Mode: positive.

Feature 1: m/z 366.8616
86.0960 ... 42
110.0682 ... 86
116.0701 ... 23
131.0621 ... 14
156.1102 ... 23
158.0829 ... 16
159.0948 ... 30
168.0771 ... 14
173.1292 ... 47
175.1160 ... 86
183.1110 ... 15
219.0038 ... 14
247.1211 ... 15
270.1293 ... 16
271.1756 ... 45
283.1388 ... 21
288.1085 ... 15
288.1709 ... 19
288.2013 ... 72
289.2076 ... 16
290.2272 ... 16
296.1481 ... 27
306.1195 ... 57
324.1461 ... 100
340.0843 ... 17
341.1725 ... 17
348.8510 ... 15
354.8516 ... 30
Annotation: Losses from the precursor: H2O to 348.8510. Low-mass fragments fit 116.0701 C5H10NO2+, 86.0960 C5H12N+. Possible markers: 86.0960 (leucine or isoleucine immonium). No formula scored well. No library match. Retention time: 147 s.

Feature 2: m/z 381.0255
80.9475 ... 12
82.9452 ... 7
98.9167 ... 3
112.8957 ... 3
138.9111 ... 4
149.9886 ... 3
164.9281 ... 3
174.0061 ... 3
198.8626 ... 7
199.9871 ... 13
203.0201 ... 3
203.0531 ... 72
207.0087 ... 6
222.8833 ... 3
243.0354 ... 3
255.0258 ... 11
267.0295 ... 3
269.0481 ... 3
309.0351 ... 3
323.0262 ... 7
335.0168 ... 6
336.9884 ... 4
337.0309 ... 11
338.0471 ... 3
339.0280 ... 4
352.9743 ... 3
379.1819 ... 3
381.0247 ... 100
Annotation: Ranked ion formulas (unconfirmed): C13H15Cl2N2O7+ 0.24. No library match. Retention time: 14 s.

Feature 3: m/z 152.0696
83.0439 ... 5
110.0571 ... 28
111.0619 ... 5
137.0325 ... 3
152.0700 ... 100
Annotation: Tentative composition C8H10NO2+. A better scan would help confirm this. Retention time: 61 s.

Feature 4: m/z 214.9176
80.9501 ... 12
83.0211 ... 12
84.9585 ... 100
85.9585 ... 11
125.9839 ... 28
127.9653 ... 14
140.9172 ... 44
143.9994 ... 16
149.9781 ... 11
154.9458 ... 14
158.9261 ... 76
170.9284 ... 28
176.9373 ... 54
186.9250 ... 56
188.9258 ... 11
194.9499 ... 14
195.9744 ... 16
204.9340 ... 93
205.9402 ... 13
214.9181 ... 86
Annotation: Likely inorganic or metal-containing ion. Retention time: 13 s.

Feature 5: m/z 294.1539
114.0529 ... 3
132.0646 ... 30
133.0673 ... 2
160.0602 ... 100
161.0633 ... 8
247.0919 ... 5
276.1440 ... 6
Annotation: Ion C12H24NO7+, likely [M+H]+ of C12H23NO7; structure open. Class: Carboxylic acids and derivatives. Retention time: 25 s.
Fragment ions: 132.0646: C5H10NO3+ | 160.0602: C6H10NO4+ | 276.1440: C12H22NO6+

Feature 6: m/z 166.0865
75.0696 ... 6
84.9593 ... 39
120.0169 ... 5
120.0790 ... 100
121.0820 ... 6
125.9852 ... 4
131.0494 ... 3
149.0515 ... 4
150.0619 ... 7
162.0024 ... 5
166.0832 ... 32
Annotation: [M+H]+ of C9H11NO2, probably Phenylalanine, NC(Cc1ccccc1)C(=O)O. Class: Carboxylic acids and derivatives. A better scan would help confirm this. Retention time: 34 s.
Fragment ions: 120.0790: C8H10N+ phenylalanine immonium
Candidates for C9H11NO2 [M+H]+, with the chance of each: 89% Phenylalanine, NC(Cc1ccccc1)C(=O)O | 11% something else

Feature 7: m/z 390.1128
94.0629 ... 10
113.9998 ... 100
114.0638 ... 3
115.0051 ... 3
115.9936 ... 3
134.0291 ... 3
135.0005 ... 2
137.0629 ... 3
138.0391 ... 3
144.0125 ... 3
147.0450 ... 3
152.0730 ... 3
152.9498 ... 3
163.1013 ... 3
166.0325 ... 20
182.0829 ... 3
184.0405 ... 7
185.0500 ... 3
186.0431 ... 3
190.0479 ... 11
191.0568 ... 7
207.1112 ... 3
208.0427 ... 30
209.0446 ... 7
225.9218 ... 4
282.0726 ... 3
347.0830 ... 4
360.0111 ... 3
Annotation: Likely cefprozil, CC=CC1=C(C(=O)O)N2C(=O)C(NC(=O)C(N)c3ccc(O)cc3)C2SC1 or a close isomer (C18H19N3O5S, [M+H]+). Class: Lactams. Retention time: 134 s.
Fragment ions: 113.9998: C4H4NOS+ | 166.0325: C8H8NOS+ | 190.0479: C10H8NO3+ | 208.0427: C10H10NO2S+
Candidates for C18H19N3O5S [M+H]+, with the chance of each: 84% cefprozil, CC=CC1=C(C(=O)O)N2C(=O)C(NC(=O)C(N)c3ccc(O)cc3)C2SC1 | 3% CCC1OC(=O)C2=C1CSC1C(NC(=O)C(N)c3ccc(O)cc3)C(=O)N21 | 13% something else

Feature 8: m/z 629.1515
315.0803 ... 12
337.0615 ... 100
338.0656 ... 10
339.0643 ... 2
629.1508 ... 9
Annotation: Ranked ion formulas (unconfirmed): C30H29O15+ 0.28. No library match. Retention time: 19 s.

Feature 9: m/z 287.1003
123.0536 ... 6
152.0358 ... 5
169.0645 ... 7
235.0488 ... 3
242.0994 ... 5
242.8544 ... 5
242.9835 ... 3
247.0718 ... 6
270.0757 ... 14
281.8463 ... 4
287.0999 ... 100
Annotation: Tentative composition C13H16N2NaO4+. Retention time: 132 s.

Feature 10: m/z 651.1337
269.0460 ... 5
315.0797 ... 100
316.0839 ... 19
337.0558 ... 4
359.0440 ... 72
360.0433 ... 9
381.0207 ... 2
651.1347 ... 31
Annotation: Ranked ion formulas (unconfirmed): C30H28NaO15+ 0.08. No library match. Retention time: 19 s.

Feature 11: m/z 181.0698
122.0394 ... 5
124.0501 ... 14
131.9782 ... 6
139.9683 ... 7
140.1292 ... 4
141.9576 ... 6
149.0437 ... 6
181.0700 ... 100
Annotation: Ion formula C7H9N4O2+; adduct and structure open. A better scan would help confirm this. Retention time: 101 s.

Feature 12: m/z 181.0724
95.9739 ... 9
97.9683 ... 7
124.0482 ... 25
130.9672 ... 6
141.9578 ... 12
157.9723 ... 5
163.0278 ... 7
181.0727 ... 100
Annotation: Ion formula C7H9N4O2+; adduct and structure open. A better scan would help confirm this. Retention time: 97 s.

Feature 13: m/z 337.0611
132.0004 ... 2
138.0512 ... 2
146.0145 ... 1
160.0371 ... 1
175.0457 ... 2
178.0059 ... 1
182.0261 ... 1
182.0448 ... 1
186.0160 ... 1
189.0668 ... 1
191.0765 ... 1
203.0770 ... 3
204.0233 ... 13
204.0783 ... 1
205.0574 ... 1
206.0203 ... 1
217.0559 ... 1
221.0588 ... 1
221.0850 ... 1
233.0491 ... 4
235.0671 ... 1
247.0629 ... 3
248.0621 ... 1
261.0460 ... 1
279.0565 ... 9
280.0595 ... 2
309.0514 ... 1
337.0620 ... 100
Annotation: Tentative composition C10H9N8O6+. A better scan would help confirm this. Retention time: 18 s.
Fragment ions: 204.0233: C5H6N3O6+ | 261.0460: C8H5N8O3+ | 279.0565: C8H7N8O4+ | 337.0620: precursor
Candidates for C5H4N4O3 [2M+H]+, with the chance of each: 30% Uric acid, O=c1[nH]c(=O)c2[nH]c(O)nc2[nH]1 | 70% something else

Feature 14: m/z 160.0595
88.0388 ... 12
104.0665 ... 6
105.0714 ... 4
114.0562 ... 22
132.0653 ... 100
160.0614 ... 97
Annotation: Tentative composition C6H10NO4+. A better scan would help confirm this. Retention time: 20 s.
Fragment ions: 88.0388: C3H6NO2+ | 114.0562: C5H8NO2+ | 132.0653: C5H10NO3+ | 160.0614: precursor
Candidates, with the chance of each: 8% 2-(2-oxomorpholin-4-yl)acetic acid, O=C(O)CN1CCOC(=O)C1 as [M+H]+ | 5% N-(2-hydroxyethyl)iminodiacetic acid, O=C(O)CN(CCO)CC(=O)O as [M+H-H2O]+ | 87% something else

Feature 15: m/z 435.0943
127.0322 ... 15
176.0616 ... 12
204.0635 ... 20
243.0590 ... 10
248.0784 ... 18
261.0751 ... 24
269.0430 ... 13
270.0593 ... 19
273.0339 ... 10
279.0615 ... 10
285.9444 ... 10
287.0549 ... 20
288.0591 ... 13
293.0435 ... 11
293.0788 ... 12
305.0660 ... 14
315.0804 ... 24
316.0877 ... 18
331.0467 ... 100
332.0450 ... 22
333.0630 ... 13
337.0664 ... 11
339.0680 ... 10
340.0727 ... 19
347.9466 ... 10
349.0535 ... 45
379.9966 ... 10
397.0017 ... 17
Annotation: Tentative composition C20H19O11+. A better scan would help confirm this. Retention time: 25 s.
Fragment ions: 261.0751: C14H13O5+ | 269.0430: C15H9O5+ | 279.0615: C17H11O4+ | 287.0549: C15H11O6+ | 293.0435: C17H9O5+ | 293.0788: C18H13O4+ | 305.0660: C15H13O7+ | 331.0467: C16H11O8+ | 337.0664: C19H13O6+ | 339.0680: C15H15O9+ | 349.0535: C16H13O9+

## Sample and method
Sample origin: Homo sapiens
Instrument: maXis
Project: DrugMetabolism
Keywords: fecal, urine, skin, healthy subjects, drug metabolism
